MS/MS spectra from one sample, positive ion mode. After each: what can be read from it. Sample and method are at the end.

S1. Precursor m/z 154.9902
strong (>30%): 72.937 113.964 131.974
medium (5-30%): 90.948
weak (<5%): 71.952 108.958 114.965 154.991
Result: Likely inorganic or metal-containing ion. It comes off at 41 s.

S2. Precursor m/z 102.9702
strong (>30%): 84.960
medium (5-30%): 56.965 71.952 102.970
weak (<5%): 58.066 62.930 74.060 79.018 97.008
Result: Likely inorganic or metal-containing ion. It comes off at 48 s.

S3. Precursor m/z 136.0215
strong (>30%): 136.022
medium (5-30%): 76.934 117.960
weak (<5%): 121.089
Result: Likely inorganic or metal-containing ion. A better scan would help confirm this. It comes off at 49 s.

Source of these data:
Acquired on: Q Exactive
Run type: blank
Project: ONR Primary - Rat - fecal
MassIVE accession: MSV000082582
